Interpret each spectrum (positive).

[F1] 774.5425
95.0859 36; 120.9666 252; 145.9983 70 C2H6NNaO3P+; 164.0090 400 C2H8NNaO4P+; 184.0741 999; 185.0776 121;
186.0784 32; 307.3008 123 C21H39O+; 414.2759 36; 445.2710 43 C21H43NaO6P+; 463.2237 188 C23H37NaO6P+; 611.5418 69;
633.5242 368; 651.5351 44; 731.5015 472 C41H73NaO7P+ loss of C2H5N; 774.5393 69 C43H78NNaO7P+ (precursor)
Call: Tentative composition C43H78NNaO7P+. The call may need more than this one scan. Eluted at 22.0 min.

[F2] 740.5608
93.0704 202 C7H9+; 95.0860 303 C7H11+; 97.0654 154 C6H9O+; 97.1014 139 C7H13+; 104.1073 156 C5H14NO+; 107.0861 143 C8H11+;
109.1015 171 C8H13+; 120.9667 719; 121.1018 271 C9H13+; 129.0552 154 C6H9O3+; 135.1176 142 C10H15+; 145.9986 140;
146.9826 405; 159.1179 85 C12H15+; 164.0091 999; 165.0130 85; 191.1804 144 C14H23+; 257.2268 117 C19H29+;
280.3012 181 C19H38N+; 293.2851 144 C20H37O+; 294.2896 144; 294.3181 363; 349.2751 939 C22H37O3+; 363.2908 461 C23H39O3+;
378.2764 144 C23H38O4+•; 392.2933 281 C20H43NO4P+; 400.2623 103 C21H39NO4P+; 401.2656 92; 441.2410 91 C23H38O6P+; 442.2438 141;
443.2472 103; 577.5499 276; 599.5319 193; 681.4858 410 C39H70O7P+ loss of C3H9N; 696.5053 220; 697.5088 730 C39H72NO7P+•
Call: Tentative composition C42H79NO7P+. Eluted at 22.4 min.

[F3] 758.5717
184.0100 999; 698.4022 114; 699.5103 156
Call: Tentative composition C42H81NO8P+. Eluted at 19.9 min.

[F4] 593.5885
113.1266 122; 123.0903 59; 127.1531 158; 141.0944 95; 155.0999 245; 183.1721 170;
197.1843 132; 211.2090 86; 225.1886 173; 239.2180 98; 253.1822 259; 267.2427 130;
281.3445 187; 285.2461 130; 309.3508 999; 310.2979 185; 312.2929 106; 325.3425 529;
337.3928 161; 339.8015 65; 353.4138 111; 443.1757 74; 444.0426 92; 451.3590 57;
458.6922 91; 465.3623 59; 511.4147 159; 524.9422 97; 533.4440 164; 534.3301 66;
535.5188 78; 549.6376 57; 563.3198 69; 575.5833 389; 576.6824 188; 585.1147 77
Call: Tentative composition C39H77O3+. A better scan would help confirm this. Much of the strong signal is not assigned to this ion. Eluted at 30.0 min.

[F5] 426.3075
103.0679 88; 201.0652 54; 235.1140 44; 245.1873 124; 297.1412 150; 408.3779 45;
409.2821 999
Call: Mass differences fit NH3 to 409.2821. Eluted at 5.4 min.

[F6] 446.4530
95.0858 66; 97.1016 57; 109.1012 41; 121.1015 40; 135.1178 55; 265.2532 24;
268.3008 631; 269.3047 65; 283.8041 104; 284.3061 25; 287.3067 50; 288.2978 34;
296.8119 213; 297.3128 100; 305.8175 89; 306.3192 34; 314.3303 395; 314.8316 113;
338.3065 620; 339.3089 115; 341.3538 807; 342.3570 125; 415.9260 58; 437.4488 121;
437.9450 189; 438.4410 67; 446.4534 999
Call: Small ions: 135.1178 C10H15+, 109.1012 C8H13+, 97.1016 C7H13+, 95.0858 C7H11+. Eluted at 26.9 min.

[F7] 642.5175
97.1017 70 C7H13+; 117.0918 49 C6H13O2+; 125.0989 40; 126.1688 44; 128.9541 35; 133.0866 999 C6H13O3+;
134.9835 45; 138.9777 39; 177.1134 304 C8H17O4+; 202.1843 43; 240.0362 38; 300.9426 41;
318.9639 42; 323.9426 50; 348.6607 38; 398.1199 39; 465.3612 46; 492.3016 46;
526.2938 89; 559.4922 65; 567.6503 37; 606.1202 39; 617.8928 46
Call: Likely formula C33H68O10 ([M+NH4]+, ion C33H72NO10+). A better scan would help confirm this. Eluted at 9.5 min.
Candidates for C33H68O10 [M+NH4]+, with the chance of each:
- CCCCCCCCCCCCCCCOCCOCCOCCOCCOCCOCCOCCOCCOCCO: 0.35
- something else: 0.65

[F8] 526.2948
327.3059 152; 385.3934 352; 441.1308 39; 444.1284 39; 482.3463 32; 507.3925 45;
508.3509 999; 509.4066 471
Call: Composition C27H45NO7P+; not identified further. A better scan would help confirm this. Much of the strong signal is not assigned to this ion. Eluted at 6.9 min.

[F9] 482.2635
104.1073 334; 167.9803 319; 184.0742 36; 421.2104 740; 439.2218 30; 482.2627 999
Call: Small ions: 104.1073 C5H14NO+. Often a marker: 104.1073 (choline); isomers are possible. Ranked ion formulas (unconfirmed): C25H37N3NaO5+ (76% of fragment height). Eluted at 8.6 min.

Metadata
Source: Homo sapiens
Instrument: LTQ Orbitrap Velos
Preparation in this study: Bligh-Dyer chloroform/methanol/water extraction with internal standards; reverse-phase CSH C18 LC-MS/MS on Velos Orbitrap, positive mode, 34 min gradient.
Material: cells
Time: 48 h
Strain: HEK293T
Treatment: viral protein NSP10 plasmid
Data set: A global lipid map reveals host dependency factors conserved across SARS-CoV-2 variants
